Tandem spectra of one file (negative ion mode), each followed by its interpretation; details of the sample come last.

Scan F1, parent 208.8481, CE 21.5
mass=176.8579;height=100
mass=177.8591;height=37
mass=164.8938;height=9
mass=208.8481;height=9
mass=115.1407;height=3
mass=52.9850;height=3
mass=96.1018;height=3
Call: Reads as inorganic or metal-containing ion. Confidence 0.80. RT 1668 s.

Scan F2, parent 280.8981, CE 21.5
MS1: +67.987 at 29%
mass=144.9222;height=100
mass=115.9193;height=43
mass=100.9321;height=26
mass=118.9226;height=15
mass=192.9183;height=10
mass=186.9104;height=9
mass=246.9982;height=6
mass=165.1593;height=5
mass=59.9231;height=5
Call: Reads as inorganic or metal-containing ion. Confidence 0.80. RT 1669 s.

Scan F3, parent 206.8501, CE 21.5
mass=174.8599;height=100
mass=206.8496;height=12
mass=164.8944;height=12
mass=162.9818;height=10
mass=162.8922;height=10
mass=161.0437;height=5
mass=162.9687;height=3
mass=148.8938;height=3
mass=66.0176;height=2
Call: Reads as inorganic or metal-containing ion. Confidence 0.80. RT 1669 s.

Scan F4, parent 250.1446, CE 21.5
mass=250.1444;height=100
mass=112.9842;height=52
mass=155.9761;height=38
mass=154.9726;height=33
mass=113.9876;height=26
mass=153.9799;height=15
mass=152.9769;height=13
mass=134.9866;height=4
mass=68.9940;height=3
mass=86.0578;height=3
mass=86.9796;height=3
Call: Reads as inorganic or metal-containing ion. Confidence 0.80. The spectrum may be mixed. RT 1669 s.

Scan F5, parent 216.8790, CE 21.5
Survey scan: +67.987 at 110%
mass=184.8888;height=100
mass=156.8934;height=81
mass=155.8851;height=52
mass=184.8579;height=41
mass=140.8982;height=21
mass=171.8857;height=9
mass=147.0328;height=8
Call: Reads as inorganic or metal-containing ion. Confidence 0.80. RT 1669 s.

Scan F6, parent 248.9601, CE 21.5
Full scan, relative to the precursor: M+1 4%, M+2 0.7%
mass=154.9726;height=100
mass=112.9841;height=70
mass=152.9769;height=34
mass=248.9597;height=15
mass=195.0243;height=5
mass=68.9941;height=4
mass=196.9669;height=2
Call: Reads as inorganic or metal-containing ion. Confidence 0.80. RT 1669 s.

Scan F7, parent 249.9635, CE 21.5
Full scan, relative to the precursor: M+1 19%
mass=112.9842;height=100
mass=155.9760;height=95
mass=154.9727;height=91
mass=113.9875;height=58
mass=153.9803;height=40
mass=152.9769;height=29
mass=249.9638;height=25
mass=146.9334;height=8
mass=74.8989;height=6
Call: Reads as inorganic or metal-containing ion. Confidence 0.80. RT 1670 s.

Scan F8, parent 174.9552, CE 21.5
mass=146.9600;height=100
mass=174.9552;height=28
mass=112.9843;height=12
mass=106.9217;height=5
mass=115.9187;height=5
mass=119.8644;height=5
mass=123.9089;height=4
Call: Reads as inorganic or metal-containing ion. This scan alone may not settle the call. Confidence 0.78. RT 1670 s.

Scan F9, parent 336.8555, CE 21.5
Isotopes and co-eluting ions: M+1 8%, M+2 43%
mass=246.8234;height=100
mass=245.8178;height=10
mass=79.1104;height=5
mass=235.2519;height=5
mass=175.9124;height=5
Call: Reads as inorganic or metal-containing ion. This scan alone may not settle the call. Confidence 0.78. RT 1670 s.

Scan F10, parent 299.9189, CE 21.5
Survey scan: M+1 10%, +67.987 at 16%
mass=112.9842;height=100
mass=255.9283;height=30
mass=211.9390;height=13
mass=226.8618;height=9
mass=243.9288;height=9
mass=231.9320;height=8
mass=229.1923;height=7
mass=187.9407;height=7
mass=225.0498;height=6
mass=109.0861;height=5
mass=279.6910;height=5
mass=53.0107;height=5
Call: Reads as inorganic or metal-containing ion. Confidence 0.80. RT 1670 s.

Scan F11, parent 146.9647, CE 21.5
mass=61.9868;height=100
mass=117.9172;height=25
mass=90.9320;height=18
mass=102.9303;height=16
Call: Reads as inorganic or metal-containing ion. Confidence 0.80. The spectrum may be mixed. RT 1671 s.

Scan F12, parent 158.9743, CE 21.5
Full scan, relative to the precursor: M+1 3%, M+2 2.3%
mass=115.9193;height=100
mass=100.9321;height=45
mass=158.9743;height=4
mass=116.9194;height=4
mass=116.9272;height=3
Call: Reads as inorganic or metal-containing ion. Confidence 0.80. RT 1671 s.

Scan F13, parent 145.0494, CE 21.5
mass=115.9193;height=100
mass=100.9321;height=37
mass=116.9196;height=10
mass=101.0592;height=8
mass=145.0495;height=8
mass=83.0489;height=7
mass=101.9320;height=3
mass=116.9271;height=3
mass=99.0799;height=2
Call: Reads as inorganic or metal-containing ion. Confidence 0.80. The spectrum may be mixed. RT 1671 s.

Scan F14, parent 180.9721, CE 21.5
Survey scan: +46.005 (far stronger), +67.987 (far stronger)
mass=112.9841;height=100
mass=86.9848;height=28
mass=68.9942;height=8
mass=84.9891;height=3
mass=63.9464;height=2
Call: Reads as inorganic or metal-containing ion. Confidence 0.80. RT 1671 s.

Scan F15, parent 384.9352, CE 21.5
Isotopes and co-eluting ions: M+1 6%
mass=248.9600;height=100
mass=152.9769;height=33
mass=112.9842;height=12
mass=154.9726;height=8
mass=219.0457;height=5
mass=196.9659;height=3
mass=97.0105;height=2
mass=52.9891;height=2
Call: Reads as inorganic or metal-containing ion. Confidence 0.80. RT 1671 s.

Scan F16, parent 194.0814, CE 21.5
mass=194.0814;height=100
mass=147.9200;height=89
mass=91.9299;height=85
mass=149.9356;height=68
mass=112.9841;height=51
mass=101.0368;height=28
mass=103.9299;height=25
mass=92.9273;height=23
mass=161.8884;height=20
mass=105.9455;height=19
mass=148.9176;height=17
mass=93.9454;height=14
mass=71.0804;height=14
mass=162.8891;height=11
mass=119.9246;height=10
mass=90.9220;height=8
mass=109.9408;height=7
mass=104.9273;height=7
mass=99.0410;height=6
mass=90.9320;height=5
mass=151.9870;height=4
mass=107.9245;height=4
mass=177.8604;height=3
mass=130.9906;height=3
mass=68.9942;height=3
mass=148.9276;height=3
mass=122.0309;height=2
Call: Reads as inorganic or metal-containing ion. Confidence 0.80. The spectrum may be mixed. RT 1672 s.

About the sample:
Organism or sample type: Solanum lycopersicum
Acquired on: Thermo Q Exactive Plus Orbitrap
This injection: material: roots; method: C30 reversed phase, negative mode; extract: isopropanol/chloroform/methanol lipid extraction; treatment: hypoxia (48 h waterlogging); strain: Moneymaker; chromatography: Reversed phase; Thermo Accucore C30 (150 x 2.1mm,2.6um)
Dataset: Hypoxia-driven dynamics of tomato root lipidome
